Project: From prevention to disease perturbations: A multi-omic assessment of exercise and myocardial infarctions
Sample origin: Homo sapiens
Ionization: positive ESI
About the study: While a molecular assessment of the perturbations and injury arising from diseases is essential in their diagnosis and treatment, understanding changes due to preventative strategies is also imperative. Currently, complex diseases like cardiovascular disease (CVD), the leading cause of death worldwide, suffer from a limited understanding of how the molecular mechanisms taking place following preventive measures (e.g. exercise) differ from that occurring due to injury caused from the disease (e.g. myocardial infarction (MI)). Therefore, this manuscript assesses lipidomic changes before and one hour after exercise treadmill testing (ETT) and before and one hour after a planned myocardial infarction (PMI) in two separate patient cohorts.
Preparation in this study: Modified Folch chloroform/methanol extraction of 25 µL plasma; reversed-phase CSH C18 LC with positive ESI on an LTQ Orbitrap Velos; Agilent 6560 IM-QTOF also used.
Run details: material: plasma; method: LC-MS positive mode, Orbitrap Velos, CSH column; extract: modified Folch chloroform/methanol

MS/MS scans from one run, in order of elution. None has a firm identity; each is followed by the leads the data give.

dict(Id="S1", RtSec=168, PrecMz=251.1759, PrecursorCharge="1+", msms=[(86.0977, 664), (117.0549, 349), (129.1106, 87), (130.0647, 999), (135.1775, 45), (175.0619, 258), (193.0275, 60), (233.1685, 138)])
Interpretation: No annotation.

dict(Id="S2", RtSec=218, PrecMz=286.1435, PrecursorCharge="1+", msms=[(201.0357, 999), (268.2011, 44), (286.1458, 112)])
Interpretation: Ion formula probably C17H20NO3+. A better scan would help confirm this. Some main peaks are unassigned, so the spectrum may be mixed.

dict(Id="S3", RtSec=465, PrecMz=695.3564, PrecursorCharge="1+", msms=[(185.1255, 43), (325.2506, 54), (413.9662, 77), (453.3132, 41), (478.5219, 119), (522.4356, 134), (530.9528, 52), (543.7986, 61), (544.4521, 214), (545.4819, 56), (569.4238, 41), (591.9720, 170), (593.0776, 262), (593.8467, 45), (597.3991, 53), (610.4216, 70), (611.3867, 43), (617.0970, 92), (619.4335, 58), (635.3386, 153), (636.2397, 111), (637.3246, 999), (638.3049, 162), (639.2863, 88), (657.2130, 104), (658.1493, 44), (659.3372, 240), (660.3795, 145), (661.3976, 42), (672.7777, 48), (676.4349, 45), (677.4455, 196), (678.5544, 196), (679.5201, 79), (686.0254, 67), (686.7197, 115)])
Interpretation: Neutral losses: 2 H2O to 659.3372, C2H4O2 to 635.3386.

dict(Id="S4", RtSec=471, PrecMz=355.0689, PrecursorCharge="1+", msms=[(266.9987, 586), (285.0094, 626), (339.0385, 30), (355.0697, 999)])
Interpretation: Reads as siloxane background ion.

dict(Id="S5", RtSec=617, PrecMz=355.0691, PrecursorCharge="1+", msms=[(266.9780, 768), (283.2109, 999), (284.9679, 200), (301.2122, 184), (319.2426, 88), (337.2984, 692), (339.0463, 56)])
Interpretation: Reads as siloxane background ion. A better scan would help confirm this.

dict(Id="S6", RtSec=642, PrecMz=738.3864, PrecursorCharge="1+", msms=[(465.5450, 46), (520.3506, 110), (548.2625, 999, "C30H41KN2O5+•"), (549.3813, 95), (617.5700, 43), (653.1812, 243), (654.1421, 58), (656.1641, 41), (657.0970, 57), (678.3988, 70), (679.3719, 77), (680.1606, 95), (681.0859, 50), (694.0888, 45), (695.0615, 56), (719.4971, 76), (720.4742, 136), (721.6110, 87)])
Interpretation: [M+K]+ of C42H57N3O6; best candidate, uncertain: Antioxidant TH-1790, Cc1cc(C(C)(C)C)c(O)c(C)c1Cn1c(=O)n(Cc2c(C)cc(C(C)(C)C)c(O)c2C)c(=O)n(Cc2c(C)cc(C(C)(C)C)c(O)c2C)c1=O. Another ion of the same compound would help confirm this.

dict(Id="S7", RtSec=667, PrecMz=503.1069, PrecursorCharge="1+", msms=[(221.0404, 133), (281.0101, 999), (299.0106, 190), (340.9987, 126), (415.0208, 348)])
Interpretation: Reads as siloxane background ion. A better scan would help confirm this.

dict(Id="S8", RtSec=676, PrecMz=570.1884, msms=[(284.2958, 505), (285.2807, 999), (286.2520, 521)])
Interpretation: Ion formula probably C28H32N3O8S+. A better scan would help confirm this. Some main peaks are unassigned, so the spectrum may be mixed.

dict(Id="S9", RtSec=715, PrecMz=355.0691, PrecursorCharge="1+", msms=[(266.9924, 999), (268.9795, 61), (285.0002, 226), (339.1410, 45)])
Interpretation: Reads as siloxane background ion. A better scan would help confirm this.

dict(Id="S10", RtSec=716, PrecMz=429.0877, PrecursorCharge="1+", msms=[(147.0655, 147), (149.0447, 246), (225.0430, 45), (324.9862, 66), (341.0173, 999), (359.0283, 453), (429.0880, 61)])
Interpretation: Reads as siloxane background ion.

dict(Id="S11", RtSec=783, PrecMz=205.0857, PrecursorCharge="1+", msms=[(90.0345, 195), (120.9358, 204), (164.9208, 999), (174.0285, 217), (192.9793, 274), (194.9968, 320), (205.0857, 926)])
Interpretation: Reads as inorganic or metal-containing ion. A better scan would help confirm this.

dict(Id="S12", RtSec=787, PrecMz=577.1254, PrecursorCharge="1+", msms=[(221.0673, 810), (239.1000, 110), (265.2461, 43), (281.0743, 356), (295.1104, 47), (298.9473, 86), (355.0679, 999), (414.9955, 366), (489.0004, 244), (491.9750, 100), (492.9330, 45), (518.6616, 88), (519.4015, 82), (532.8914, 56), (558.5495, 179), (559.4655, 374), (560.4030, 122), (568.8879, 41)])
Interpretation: Reads as siloxane background ion. A better scan would help confirm this.

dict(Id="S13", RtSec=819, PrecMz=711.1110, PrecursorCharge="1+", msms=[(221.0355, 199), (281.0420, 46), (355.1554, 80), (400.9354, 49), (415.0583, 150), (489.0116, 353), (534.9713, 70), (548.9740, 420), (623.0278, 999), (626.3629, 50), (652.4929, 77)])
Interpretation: Reads as siloxane background ion. A better scan would help confirm this.

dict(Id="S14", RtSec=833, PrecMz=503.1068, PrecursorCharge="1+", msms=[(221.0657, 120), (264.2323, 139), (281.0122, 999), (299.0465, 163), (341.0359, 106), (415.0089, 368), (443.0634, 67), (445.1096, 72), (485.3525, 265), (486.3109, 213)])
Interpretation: Reads as siloxane background ion. A better scan would help confirm this.

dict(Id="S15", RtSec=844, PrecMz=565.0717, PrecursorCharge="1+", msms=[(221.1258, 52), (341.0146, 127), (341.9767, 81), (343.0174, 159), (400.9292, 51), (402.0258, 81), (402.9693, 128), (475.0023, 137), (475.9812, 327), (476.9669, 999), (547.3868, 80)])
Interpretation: Reads as siloxane background ion. A better scan would help confirm this.

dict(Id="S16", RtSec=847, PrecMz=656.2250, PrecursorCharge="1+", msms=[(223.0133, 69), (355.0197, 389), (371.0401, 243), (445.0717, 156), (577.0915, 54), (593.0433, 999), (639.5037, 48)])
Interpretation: Reads as siloxane background ion. A better scan would help confirm this.
